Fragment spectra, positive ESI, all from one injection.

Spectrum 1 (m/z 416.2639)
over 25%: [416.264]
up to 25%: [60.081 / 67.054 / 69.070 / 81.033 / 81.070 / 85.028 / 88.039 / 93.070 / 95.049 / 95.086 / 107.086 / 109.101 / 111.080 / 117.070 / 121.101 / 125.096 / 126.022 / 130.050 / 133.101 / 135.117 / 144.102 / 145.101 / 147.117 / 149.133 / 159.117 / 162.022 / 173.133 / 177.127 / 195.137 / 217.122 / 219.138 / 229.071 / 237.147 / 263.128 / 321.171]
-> Fragment formulas: 195.137 C12H19O2+, 130.050 C5H8NO3+, 85.028 C4H5O2+, 60.081 C3H10N+. Likely formula C21H37NO7 ([M+H]+, ion C21H38NO7+). (p = 0.93). RT = 10.8 min

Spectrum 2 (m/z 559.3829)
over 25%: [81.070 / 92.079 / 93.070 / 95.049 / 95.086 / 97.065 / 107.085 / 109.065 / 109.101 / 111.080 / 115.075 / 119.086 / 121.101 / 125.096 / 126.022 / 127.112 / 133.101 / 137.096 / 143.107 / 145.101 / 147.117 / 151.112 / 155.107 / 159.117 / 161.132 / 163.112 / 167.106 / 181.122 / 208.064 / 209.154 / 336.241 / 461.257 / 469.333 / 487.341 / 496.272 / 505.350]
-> Main product ions: 487.341 C30H47O5+, 155.107 C9H15O2+, 143.107 C8H15O2+, 127.112 C8H15O+, 125.096 C8H13O+, 107.085 C8H11+. Likely formula C30H54O9 ([M+H]+, ion C30H55O9+). (p = 0.76). RT = 10.8 min

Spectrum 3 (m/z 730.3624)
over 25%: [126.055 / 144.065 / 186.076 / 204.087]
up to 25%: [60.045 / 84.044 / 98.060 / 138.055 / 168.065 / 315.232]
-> Tentative composition C35H56NO15+. (p = 0.81). RT = 10.8 min

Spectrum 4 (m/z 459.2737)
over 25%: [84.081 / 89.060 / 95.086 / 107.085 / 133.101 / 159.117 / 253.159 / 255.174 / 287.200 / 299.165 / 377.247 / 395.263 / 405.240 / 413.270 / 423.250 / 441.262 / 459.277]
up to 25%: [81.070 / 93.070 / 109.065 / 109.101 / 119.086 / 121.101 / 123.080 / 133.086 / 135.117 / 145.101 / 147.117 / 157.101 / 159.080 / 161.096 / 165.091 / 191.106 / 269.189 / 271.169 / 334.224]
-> Mass differences fit H2O to 441.262. By mass alone: 159.117 C12H15+, 107.085 C8H11+, 95.086 C7H11+, 89.060 C4H9O2+, 84.081 C5H10N+. Often a marker: 89.060 (polyethylene glycol unit), 84.081 (lysine or pipecolate immonium); isomers are possible. RT = 10.9 min

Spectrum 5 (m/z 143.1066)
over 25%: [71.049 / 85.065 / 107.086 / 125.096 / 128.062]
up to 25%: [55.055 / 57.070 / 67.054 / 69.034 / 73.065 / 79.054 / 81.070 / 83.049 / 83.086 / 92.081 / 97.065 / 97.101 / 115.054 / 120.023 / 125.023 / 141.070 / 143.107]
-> Mass differences fit H2O to 125.096, 2 H2O to 107.086, CH2O2 to 97.101. Assigned ions: 125.096 C8H13O+, 107.086 C8H11+, 97.101 C7H13+, 85.065 C5H9O+, 71.049 C4H7O+, 55.055 C4H7+. Composition C8H15O2+; not identified further. (p = 1.00). RT = 10.9 min

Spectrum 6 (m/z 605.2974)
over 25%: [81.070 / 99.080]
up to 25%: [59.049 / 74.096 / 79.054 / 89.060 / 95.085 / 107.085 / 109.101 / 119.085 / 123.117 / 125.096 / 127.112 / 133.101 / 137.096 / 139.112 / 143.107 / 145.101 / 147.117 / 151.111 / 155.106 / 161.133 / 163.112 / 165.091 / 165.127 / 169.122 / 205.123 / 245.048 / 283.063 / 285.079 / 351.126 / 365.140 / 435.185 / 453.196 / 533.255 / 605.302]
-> By mass alone: 165.091 C10H13O2+, 143.107 C8H15O2+, 109.101 C8H13+, 99.080 C6H11O+, 81.070 C6H9+. Formula candidates: C29H49O11S+ 0.22. RT = 10.9 min

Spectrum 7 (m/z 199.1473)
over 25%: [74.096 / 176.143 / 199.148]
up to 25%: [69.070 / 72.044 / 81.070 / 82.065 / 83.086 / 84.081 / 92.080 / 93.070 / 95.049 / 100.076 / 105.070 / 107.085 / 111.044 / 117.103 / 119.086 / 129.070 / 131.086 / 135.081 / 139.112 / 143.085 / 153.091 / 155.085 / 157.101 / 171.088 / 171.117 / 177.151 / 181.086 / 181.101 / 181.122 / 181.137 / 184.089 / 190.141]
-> Mass differences fit C2H4 to 171.117, C3H6 to 157.101, C4H8 to 143.085. Tentative composition C15H19+. A better scan would help confirm this. RT = 10.9 min

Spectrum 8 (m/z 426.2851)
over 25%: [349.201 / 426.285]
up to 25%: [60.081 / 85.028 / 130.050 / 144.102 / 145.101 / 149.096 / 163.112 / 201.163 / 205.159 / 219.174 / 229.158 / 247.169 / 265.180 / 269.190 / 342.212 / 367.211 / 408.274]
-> Mass differences fit H2O to 408.274. Likely the lipid CAR 16:3;O2 (C23H39NO6, [M+H]+). (p = 0.76). RT = 10.9 min

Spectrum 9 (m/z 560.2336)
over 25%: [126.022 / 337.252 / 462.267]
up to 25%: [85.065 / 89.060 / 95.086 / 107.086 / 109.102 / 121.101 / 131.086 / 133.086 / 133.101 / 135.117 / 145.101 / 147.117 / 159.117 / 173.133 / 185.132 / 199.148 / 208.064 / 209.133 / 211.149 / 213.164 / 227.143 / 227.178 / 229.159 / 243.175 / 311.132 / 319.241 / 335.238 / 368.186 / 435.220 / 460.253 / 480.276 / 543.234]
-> Tentative composition C26H42NO8S2+. (p = 0.52). RT = 11.0 min

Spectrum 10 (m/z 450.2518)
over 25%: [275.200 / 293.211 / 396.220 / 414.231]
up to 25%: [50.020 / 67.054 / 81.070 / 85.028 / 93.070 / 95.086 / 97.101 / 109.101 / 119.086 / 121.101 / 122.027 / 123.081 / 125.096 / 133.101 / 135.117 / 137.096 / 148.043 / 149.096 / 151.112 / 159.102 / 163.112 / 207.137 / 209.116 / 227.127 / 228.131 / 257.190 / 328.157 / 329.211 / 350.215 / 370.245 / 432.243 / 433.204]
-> Mass differences fit 2 H2O to 414.231, 3 H2O to 396.220. Peaks explained: 396.220 C21H34NO4S+, 293.211 C18H29O3+, 275.200 C18H27O2+. Tentative composition C21H40NO7S+. (p = 0.83). RT = 11.0 min

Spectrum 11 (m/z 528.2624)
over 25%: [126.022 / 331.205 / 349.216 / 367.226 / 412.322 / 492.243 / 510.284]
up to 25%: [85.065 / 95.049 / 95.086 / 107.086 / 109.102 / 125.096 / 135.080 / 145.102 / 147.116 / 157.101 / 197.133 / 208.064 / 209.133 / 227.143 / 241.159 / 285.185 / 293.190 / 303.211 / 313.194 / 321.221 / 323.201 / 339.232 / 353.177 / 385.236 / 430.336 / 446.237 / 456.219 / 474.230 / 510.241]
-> Mass differences fit 3 H2O to 474.230. Likely formula C26H41NO8S ([M+H]+, ion C26H42NO8S+). (p = 0.73). RT = 11.0 min

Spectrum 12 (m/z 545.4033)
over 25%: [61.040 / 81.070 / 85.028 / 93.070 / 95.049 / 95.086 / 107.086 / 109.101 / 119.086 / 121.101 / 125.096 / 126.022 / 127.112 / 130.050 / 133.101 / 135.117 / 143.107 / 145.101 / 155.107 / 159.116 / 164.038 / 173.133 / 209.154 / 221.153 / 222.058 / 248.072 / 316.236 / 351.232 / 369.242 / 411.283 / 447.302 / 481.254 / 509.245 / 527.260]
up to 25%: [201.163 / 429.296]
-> By mass alone: 130.050 C5H8NO3+, 127.112 C8H15O+, 109.101 C8H13+, 107.086 C8H11+, 81.070 C6H9+. RT = 11.0 min

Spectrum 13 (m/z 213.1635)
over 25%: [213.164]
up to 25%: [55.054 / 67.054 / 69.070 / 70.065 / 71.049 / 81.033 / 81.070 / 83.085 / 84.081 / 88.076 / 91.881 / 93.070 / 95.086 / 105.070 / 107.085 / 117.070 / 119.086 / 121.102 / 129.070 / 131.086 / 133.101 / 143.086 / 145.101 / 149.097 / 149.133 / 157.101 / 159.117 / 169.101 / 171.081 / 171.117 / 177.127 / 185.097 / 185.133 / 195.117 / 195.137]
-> Mass differences fit C2H4 to 185.133, C3H6 to 171.117, C4H8 to 157.101, C5H8 to 145.101. By mass alone: 171.117 C13H15+, 157.101 C12H13+, 145.101 C11H13+, 143.086 C11H11+, 131.086 C10H11+. RT = 11.0 min

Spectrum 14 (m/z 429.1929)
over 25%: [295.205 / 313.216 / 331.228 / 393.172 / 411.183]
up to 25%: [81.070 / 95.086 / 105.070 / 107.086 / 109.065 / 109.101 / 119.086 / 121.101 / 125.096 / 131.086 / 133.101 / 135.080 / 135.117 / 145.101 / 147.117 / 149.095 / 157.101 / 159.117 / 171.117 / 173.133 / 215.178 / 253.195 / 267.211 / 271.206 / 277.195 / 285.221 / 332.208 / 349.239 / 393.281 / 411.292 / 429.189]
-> Mass differences fit H2O to 411.183, 2 H2O to 393.172. By mass alone: 159.117 C12H15+, 145.101 C11H13+, 133.101 C10H13+, 105.070 C8H9+, 81.070 C6H9+. Formula candidates: C24H30ClN2O3+ 0.26. RT = 11.0 min

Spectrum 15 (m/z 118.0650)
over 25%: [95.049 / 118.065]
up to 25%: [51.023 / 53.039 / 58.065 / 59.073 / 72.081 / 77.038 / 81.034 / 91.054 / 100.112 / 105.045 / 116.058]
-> Composition C8H8N+; not identified further. RT = 11.0 min

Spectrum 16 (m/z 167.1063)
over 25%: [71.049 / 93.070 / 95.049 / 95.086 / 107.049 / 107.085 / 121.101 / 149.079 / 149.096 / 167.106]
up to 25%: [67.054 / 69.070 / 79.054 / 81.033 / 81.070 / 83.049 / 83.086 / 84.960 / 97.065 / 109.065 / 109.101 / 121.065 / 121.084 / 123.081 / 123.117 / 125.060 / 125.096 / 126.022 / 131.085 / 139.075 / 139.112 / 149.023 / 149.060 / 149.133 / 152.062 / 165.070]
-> Mass differences fit H2O to 149.096, CH2O2 to 121.101, C2H6O to 121.065, C2H4O2 to 107.085. Assigned ions: 121.101 C9H13+, 107.085 C8H11+. Likely formula C10H14O2 ([M+H]+, ion C10H15O2+). (p = 0.75). RT = 11.1 min

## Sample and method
Source: Homo sapiens
Preparation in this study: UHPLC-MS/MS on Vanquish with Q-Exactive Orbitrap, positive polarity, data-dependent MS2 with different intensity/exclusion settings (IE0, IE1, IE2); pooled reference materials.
Run details: method: LC-MS/MS positive, data-dependent MS2 setting IE1; material: meconium
Study: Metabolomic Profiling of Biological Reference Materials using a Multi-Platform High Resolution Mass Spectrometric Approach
